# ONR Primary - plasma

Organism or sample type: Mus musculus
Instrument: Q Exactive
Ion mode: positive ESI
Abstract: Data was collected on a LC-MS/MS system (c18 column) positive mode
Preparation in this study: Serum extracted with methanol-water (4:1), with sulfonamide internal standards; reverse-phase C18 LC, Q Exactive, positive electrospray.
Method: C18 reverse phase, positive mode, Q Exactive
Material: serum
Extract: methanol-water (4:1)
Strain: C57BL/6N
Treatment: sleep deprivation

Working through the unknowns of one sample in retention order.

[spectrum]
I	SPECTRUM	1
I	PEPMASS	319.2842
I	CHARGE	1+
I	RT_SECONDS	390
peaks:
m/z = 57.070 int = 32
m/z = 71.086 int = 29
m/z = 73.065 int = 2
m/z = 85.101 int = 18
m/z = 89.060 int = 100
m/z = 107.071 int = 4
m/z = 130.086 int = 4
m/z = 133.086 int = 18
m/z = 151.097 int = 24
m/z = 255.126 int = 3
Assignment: C18H39O4+; most likely C18H38O4 as [M+H]+. No structure assigned. Class: Organooxygen compounds. Estimated probability 0.99.
Annotated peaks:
  151.097: C6H15O4+ loss of C12H24
  85.101: C6H13+
  71.086: C5H11+
  57.070: C4H9+
Ranked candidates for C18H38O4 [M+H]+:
  Triethylene Glycol Monododecyl Ether, CCCCCCCCCCCCOCCOCCOCCO, p=0.30
  other, p=0.70

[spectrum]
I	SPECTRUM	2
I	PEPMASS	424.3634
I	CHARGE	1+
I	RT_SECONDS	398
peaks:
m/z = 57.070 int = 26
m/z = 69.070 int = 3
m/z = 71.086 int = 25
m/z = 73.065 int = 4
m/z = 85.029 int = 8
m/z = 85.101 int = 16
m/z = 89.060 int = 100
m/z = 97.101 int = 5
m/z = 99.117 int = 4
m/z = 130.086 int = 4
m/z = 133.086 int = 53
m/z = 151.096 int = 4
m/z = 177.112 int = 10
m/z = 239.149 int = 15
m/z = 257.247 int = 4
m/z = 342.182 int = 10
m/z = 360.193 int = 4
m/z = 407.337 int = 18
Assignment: [M+NH4]+ of C22H46O6; a weak lead is Laureth-5, CCCCCCCCCCCCOCCOCCOCCOCCOCCO or something close to it. Class: Organooxygen compounds. Estimated probability 0.69.
Annotated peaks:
  407.337: C22H47O6+ loss of NH3
  239.149: C10H23O6+ loss of C12H27N
  151.096: C6H15O4+
  99.117: C7H15+
  97.101: C7H13+
  85.101: C6H13+
  85.029: C4H5O2+
  73.065: C4H9O+
  71.086: C5H11+
  57.070: C4H9+
Ranked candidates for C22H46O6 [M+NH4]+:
  Laureth-5, CCCCCCCCCCCCOCCOCCOCCOCCOCCO, p=0.69
  CCCCCC(C)CCCCCOCCOCCOCCOCCOCCO, p=0.07
  CCCCCCCCC(C)CCOCCOCCOCCOCCOCCO, p=0.06
  CCCCCCC(C)CCCCOCCOCCOCCOCCOCCO, p=0.03
  other, p=0.15

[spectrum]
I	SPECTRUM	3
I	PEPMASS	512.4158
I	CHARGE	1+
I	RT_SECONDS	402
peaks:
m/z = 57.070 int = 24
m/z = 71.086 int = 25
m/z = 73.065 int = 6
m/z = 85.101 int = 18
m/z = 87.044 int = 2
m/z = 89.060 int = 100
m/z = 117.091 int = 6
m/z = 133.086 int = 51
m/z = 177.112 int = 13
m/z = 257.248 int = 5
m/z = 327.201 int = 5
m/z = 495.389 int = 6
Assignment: [M+NH4]+ of C26H54O8; a weak lead is Dodecylheptaglycol, CCCCCCCCCCCCOCCOCCOCCOCCOCCOCCOCCO or something close to it. Class: Organooxygen compounds. Estimated probability 0.54.
Annotated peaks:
  495.389: C26H55O8+ loss of NH3
  327.201: C14H31O8+ loss of C12H27N
  257.248: C16H33O2+
  177.112: C8H17O4+
  133.086: C6H13O3+
  117.091: C6H13O2+
  89.060: C4H9O2+
  85.101: C6H13+
  73.065: C4H9O+
  71.086: C5H11+
  57.070: C4H9+
Ranked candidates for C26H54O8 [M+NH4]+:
  Dodecylheptaglycol, CCCCCCCCCCCCOCCOCCOCCOCCOCCOCCOCCO, p=0.54
  other, p=0.46

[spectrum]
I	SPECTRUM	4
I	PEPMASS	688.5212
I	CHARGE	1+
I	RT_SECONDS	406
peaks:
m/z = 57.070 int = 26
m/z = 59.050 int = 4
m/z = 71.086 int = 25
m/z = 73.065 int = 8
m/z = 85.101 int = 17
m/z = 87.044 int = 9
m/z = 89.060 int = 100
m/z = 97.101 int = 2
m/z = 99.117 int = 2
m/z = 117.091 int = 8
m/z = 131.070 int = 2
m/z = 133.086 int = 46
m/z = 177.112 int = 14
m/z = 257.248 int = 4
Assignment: [M+NH4]+ of C34H70O12; a weak lead is CCCCCCCCCCCCOCCOCCOCCOCCOCCOCCOCCOCCOCCOCCOCCO or something close to it. Class: Organooxygen compounds. Estimated probability 0.57.
Annotated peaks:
  257.248: C16H33O2+
  177.112: C8H17O4+
  133.086: C6H13O3+
  117.091: C6H13O2+
  89.060: C4H9O2+
  87.044: C4H7O2+
  85.101: C6H13+
  73.065: C4H9O+
  71.086: C5H11+
  59.050: C3H7O+
  57.070: C4H9+
Ranked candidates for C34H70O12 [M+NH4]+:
  CCCCCCCCCCCCOCCOCCOCCOCCOCCOCCOCCOCCOCCOCCOCCO, p=0.57
  other, p=0.43

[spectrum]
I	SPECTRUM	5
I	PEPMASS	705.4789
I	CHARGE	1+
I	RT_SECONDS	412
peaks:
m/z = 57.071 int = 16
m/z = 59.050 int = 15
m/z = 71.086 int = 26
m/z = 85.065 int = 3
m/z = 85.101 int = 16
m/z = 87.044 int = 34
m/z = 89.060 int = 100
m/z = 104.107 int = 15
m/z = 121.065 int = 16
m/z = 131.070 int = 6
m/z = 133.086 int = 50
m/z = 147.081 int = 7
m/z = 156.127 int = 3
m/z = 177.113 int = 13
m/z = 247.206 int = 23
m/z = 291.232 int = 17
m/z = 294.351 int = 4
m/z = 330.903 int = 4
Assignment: [M+H]+ of C37H68O12; a weak lead is CCCCCCCCCc1ccc(OCCOCCOCCOCCOCCOCCOCCOCCOCCOCCOCCO)cc1 or something close to it. Class: Phenol ethers. Estimated probability 0.52.
Annotated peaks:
  291.232: C19H31O2+
  247.206: C17H27O+
  177.113: C8H17O4+
  147.081: C10H11O+
  133.086: C6H13O3+
  131.070: C6H11O3+
  121.065: C8H9O+
  89.060: C4H9O2+
  87.044: C4H7O2+
  85.101: C6H13+
  71.086: C5H11+
  59.050: C3H7O+
  57.071: C4H9+
Ranked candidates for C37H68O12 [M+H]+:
  CCCCCCCCCc1ccc(OCCOCCOCCOCCOCCOCCOCCOCCOCCOCCOCCO)cc1, p=0.30
  other, p=0.70

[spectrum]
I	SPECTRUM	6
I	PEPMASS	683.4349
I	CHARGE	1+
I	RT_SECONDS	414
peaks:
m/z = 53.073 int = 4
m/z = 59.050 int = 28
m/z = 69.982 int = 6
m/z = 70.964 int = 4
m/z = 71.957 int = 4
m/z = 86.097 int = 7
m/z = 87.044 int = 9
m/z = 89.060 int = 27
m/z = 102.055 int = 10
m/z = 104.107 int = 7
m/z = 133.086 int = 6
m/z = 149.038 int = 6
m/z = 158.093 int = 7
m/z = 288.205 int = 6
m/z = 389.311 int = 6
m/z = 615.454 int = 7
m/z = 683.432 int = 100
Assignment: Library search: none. No formula scored well. Small ions: 133.086 C6H13O3+, 104.107 C5H14NO+, 102.055 C4H8NO2+, 89.060 C4H9O2+, 87.044 C4H7O2+, 86.097 C5H12N+, 59.050 C3H7O+.

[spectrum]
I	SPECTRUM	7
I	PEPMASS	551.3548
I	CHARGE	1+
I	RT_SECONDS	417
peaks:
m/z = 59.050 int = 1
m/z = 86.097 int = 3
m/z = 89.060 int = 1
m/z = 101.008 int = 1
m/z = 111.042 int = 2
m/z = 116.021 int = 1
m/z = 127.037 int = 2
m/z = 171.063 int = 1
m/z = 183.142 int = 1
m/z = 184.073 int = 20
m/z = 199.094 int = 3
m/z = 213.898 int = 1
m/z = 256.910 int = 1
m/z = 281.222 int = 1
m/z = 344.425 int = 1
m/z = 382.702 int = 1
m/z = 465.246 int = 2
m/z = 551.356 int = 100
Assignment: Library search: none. No formula scored well. Small ions: 86.097 C5H12N+, 59.050 C3H7O+.

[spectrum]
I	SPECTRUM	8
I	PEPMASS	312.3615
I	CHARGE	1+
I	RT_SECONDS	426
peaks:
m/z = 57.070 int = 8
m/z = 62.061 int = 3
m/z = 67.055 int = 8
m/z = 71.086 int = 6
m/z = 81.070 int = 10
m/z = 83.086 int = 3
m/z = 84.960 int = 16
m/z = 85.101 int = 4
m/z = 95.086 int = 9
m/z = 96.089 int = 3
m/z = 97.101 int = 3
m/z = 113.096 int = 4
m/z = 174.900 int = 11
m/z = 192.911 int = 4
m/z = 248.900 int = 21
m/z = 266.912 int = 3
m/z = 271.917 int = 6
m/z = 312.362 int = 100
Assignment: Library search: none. No formula scored well. Small ions: 97.101 C7H13+, 95.086 C7H11+, 85.101 C6H13+, 83.086 C6H11+, 81.070 C6H9+, 71.086 C5H11+, 67.055 C5H7+, 62.061 C2H8NO+, 57.070 C4H9+.

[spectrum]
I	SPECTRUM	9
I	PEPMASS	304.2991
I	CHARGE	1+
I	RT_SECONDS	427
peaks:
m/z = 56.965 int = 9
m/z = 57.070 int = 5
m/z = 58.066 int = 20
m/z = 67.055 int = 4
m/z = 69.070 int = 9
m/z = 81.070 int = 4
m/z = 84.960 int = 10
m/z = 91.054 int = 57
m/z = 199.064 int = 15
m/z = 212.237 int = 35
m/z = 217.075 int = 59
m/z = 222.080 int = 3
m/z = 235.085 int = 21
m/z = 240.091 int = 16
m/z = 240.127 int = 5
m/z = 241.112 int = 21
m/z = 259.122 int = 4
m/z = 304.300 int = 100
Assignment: Tentative composition C21H38N+.

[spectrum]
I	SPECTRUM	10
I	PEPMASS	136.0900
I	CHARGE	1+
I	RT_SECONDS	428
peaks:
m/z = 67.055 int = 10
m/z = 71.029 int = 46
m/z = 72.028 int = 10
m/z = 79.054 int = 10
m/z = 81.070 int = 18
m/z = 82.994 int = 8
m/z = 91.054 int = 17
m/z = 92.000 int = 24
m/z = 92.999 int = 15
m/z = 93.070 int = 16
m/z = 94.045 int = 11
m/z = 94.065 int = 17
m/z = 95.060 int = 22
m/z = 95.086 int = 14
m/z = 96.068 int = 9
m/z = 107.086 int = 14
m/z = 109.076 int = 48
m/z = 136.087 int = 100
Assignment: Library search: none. No formula scored well. Small ions: 107.086 C8H11+, 95.086 C7H11+, 93.070 C7H9+, 91.054 C7H7+, 81.070 C6H9+, 79.054 C6H7+, 67.055 C5H7+.

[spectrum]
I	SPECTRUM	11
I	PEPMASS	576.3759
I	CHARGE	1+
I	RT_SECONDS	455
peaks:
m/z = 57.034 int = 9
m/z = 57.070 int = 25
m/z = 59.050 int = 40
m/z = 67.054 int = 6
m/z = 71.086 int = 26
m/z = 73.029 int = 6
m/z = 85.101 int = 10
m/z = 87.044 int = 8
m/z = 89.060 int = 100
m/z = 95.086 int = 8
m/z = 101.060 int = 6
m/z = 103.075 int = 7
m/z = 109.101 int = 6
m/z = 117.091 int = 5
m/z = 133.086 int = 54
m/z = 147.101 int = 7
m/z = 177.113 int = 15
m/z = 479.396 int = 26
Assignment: [M+NH4]+ of C26H54O10S; a weak lead is CCCCCCCCCCCCCCOCCOCCOCCOCCOCCOCCOS(=O)(=O)O or something close to it. Class: Organic sulfuric acids and derivatives. Estimated probability 0.55.
Annotated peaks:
  479.396: C26H55O7+ loss of H3NO3S
  177.113: C8H17O4+
  147.101: C7H15O3+
  133.086: C6H13O3+
  117.091: C6H13O2+
  109.101: C8H13+
  103.075: C5H11O2+
  101.060: C5H9O2+
  95.086: C7H11+
  89.060: C4H9O2+
  87.044: C4H7O2+
  85.101: C6H13+
  73.029: C3H5O2+
  71.086: C5H11+
  67.054: C5H7+
  59.050: C3H7O+
  57.070: C4H9+
  57.034: C3H5O+
Ranked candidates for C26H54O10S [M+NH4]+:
  CCCCCCCCCCCCCCOCCOCCOCCOCCOCCOCCOS(=O)(=O)O, p=0.55
  other, p=0.45

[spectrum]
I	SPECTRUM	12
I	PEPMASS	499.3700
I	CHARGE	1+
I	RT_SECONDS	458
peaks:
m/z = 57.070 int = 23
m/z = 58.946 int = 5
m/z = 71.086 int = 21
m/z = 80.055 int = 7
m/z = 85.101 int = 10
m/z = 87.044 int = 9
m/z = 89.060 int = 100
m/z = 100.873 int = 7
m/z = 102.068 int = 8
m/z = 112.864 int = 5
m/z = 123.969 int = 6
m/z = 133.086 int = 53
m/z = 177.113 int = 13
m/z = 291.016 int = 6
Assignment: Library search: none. No formula scored well. Small ions: 133.086 C6H13O3+, 89.060 C4H9O2+, 87.044 C4H7O2+, 85.101 C6H13+, 71.086 C5H11+, 57.070 C4H9+.

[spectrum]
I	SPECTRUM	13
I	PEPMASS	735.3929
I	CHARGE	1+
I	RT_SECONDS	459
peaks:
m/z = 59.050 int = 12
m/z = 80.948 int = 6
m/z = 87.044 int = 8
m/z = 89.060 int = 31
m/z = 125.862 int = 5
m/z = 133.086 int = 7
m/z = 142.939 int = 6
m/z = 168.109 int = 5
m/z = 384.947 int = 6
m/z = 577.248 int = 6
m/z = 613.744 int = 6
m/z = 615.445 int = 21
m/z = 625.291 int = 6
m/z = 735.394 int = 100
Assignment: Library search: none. No formula scored well. Small ions: 133.086 C6H13O3+, 89.060 C4H9O2+, 87.044 C4H7O2+, 59.050 C3H7O+.

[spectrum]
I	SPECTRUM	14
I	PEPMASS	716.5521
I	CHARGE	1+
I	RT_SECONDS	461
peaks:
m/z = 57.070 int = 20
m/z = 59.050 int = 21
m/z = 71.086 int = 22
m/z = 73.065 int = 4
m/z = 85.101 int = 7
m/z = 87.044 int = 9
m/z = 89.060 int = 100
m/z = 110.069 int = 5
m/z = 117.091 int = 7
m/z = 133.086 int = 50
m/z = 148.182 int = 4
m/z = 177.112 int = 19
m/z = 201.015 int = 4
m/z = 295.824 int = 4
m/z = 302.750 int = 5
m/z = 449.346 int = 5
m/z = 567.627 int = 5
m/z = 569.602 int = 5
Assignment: [M+NH4]+ of C36H74O12; a weak lead is CCCCCCCCCCCCCCOCCOCCOCCOCCOCCOCCOCCOCCOCCOCCOCCO or something close to it. Class: Organooxygen compounds. Estimated probability 0.55.
Annotated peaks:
  177.112: C8H17O4+
  133.086: C6H13O3+
  117.091: C6H13O2+
  89.060: C4H9O2+
  87.044: C4H7O2+
  85.101: C6H13+
  73.065: C4H9O+
  71.086: C5H11+
  59.050: C3H7O+
  57.070: C4H9+
Ranked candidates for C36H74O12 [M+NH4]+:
  CCCCCCCCCCCCCCOCCOCCOCCOCCOCCOCCOCCOCCOCCOCCOCCO, p=0.55
  other, p=0.45

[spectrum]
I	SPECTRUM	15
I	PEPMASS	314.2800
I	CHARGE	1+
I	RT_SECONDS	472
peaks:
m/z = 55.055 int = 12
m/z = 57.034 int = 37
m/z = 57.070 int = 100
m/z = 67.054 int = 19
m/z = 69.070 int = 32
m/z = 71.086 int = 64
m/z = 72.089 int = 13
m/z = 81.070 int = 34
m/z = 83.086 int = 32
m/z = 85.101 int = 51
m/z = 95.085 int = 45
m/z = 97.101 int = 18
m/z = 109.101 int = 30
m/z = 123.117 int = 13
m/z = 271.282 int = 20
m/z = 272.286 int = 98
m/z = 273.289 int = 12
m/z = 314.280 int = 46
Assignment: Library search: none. No formula scored well. Small ions: 123.117 C9H15+, 109.101 C8H13+, 97.101 C7H13+, 95.085 C7H11+, 85.101 C6H13+, 83.086 C6H11+, 81.070 C6H9+, 71.086 C5H11+, 69.070 C5H9+, 67.054 C5H7+, 57.070 C4H9+, 57.034 C3H5O+, 55.055 C4H7+.

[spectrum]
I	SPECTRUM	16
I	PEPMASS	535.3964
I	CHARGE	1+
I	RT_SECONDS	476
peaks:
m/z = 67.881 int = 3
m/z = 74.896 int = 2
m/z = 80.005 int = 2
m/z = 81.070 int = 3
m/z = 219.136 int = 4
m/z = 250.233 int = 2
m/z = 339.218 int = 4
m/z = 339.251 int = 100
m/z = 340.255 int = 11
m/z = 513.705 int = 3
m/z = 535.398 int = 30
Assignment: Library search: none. Candidate ion formulas, none certain: C30H56NaO6+, score 0.09.

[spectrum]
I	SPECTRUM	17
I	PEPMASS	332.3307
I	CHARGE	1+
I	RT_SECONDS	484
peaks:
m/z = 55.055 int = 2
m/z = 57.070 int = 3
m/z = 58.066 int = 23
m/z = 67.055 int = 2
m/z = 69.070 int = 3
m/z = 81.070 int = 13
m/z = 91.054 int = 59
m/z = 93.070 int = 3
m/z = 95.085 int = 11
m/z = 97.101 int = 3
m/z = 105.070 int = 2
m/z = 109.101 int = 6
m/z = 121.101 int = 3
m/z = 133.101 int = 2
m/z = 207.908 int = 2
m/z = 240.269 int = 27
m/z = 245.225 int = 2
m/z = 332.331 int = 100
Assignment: [M]+ of C23H42N; a weak lead is Benzyl-dimethyl-tetradecylammonium, CCCCCCCCCCCCCC[N+](C)(C)Cc1ccccc1 or something close to it. Class: Benzene and substituted derivatives. Estimated probability 0.70.
Annotated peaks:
  332.331: precursor
  240.269: C16H34N+ loss of C7H8
  121.101: C9H13+
  109.101: C8H13+
  97.101: C7H13+
  95.085: C7H11+
  93.070: C7H9+
  91.054: C7H7+
  81.070: C6H9+
  69.070: C5H9+
  58.066: C3H8N+
  57.070: C4H9+
Ranked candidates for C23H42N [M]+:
  Benzyl-dimethyl-tetradecylammonium, CCCCCCCCCCCCCC[N+](C)(C)Cc1ccccc1, p=0.70
  other, p=0.30

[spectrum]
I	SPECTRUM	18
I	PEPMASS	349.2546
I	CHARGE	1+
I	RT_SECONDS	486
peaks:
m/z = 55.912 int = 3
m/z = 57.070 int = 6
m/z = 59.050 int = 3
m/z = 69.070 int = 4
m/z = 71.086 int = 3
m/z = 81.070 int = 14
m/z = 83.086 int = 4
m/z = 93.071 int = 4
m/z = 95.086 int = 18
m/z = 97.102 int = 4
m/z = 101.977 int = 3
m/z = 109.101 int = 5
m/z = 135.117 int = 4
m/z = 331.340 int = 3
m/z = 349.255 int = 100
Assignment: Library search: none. No formula scored well. Small ions: 135.117 C10H15+, 109.101 C8H13+, 97.102 C7H13+, 95.086 C7H11+, 83.086 C6H11+, 81.070 C6H9+, 71.086 C5H11+, 69.070 C5H9+, 59.050 C3H7O+, 57.070 C4H9+.

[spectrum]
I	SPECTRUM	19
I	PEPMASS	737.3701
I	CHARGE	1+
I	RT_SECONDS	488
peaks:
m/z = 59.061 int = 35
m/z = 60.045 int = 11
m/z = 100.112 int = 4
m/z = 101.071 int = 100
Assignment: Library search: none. Candidate ion formulas, none certain: C33H57N2O16+, score 0.21. Small ions: 101.071 C4H9N2O+, 60.045 C2H6NO+, 59.061 C2H7N2+.

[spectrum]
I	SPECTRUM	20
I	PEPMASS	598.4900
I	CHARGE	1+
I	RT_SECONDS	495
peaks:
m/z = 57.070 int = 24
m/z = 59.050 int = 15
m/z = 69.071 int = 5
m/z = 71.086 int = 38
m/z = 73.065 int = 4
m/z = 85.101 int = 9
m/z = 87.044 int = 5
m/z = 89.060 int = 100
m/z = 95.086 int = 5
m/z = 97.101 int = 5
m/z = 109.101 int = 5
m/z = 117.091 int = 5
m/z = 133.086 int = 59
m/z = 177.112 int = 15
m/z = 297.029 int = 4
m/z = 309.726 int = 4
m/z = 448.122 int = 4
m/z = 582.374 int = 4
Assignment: [M+NH4]+ of C31H64O9; a weak lead is CCCCCCCCCCCCCCCOCCOCCOCCOCCOCCOCCOCCOCCO or something close to it. Class: Organooxygen compounds. Estimated probability 0.62.
Annotated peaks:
  117.091: C6H13O2+
  109.101: C8H13+
  97.101: C7H13+
  95.086: C7H11+
  87.044: C4H7O2+
  85.101: C6H13+
  73.065: C4H9O+
  71.086: C5H11+
  69.071: C5H9+
  59.050: C3H7O+
  57.070: C4H9+
Ranked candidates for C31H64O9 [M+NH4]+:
  CCCCCCCCCCCCCCCOCCOCCOCCOCCOCCOCCOCCOCCO, p=0.62
  other, p=0.38

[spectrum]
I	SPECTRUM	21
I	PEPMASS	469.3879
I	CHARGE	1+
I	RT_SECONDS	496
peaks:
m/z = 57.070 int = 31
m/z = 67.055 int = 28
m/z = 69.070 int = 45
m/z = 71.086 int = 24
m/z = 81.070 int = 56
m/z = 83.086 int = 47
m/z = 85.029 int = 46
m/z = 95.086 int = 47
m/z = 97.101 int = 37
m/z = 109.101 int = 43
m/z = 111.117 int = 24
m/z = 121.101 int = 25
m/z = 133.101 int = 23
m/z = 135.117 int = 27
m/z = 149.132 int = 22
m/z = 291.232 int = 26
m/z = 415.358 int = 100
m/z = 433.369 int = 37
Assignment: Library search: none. Candidate ion formulas, none certain: C28H53O5+, score 0.85. If right, neutral C28H52O5, [M+H]+. Under C28H53O5+: fragments: 433.369 C28H49O3+, 415.358 C28H47O2+, 149.132 C11H17+, 135.117 C10H15+, 133.101 C10H13+, 121.101 C9H13+, 111.117 C8H15+, 109.101 C8H13+, 97.101 C7H13+, 95.086 C7H11+, 85.029 C4H5O2+, 83.086 C6H11+, 81.070 C6H9+, 71.086 C5H11+, 69.070 C5H9+, 67.055 C5H7+, 57.070 C4H9+.

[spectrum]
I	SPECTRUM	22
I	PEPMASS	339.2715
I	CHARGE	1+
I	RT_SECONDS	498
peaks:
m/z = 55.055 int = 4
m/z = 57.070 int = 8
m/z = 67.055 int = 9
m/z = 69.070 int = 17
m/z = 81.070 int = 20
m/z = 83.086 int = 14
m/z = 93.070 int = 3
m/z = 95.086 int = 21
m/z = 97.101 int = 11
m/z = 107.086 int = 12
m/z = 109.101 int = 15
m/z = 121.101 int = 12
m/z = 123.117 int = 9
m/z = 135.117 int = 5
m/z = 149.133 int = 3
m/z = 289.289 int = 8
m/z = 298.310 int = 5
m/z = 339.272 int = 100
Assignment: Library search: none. Candidate ion formulas, none certain: C21H39OS+, score 0.90. Under C21H39OS+: peaks explained: 289.289 C21H37+, 149.133 C11H17+, 135.117 C10H15+, 123.117 C9H15+, 121.101 C9H13+, 109.101 C8H13+, 107.086 C8H11+, 97.101 C7H13+, 95.086 C7H11+, 93.070 C7H9+, 83.086 C6H11+, 81.070 C6H9+, 69.070 C5H9+, 67.055 C5H7+, 57.070 C4H9+, 55.055 C4H7+.

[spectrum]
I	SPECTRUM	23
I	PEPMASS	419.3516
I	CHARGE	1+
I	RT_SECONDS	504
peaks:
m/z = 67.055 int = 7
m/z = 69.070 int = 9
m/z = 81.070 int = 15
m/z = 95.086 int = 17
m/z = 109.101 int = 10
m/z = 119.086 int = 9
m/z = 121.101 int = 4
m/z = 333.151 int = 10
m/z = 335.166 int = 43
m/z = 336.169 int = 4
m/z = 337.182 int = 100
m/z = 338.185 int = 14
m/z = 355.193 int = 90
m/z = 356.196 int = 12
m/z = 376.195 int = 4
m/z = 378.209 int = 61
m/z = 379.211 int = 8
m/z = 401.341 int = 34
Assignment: Tentative composition C27H47O3+. Another ion of the same compound would help confirm this. Much of the strong signal is not assigned to this ion.

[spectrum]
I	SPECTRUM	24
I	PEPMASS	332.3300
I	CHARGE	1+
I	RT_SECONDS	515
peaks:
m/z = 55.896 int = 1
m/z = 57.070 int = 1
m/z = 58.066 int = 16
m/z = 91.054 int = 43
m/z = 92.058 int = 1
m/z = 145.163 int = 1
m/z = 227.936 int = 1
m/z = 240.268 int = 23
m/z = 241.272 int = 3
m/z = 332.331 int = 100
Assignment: [M]+ of C23H42N; a weak lead is Benzyl-dimethyl-tetradecylammonium, CCCCCCCCCCCCCC[N+](C)(C)Cc1ccccc1 or something close to it. Class: Benzene and substituted derivatives. Estimated probability 0.53.
Annotated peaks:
  332.331: precursor
  240.268: C16H34N+ loss of C7H8
  91.054: C7H7+
  58.066: C3H8N+
Ranked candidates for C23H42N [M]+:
  Benzyl-dimethyl-tetradecylammonium, CCCCCCCCCCCCCC[N+](C)(C)Cc1ccccc1, p=0.53
  other, p=0.47

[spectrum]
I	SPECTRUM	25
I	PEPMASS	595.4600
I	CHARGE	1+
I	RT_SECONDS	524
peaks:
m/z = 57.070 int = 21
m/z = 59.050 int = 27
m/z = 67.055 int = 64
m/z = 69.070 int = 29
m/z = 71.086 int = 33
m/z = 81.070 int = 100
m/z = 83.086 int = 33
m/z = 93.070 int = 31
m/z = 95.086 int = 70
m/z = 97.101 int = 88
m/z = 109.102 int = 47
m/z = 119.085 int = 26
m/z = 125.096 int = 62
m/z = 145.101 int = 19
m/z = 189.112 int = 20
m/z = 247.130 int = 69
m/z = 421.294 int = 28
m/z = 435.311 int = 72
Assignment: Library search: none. No formula scored well. Small ions: 145.101 C11H13+, 125.096 C8H13O+, 119.085 C9H11+, 109.102 C8H13+, 97.101 C7H13+, 95.086 C7H11+, 93.070 C7H9+, 83.086 C6H11+, 81.070 C6H9+, 71.086 C5H11+, 69.070 C5H9+, 67.055 C5H7+, 59.050 C3H7O+, 57.070 C4H9+.
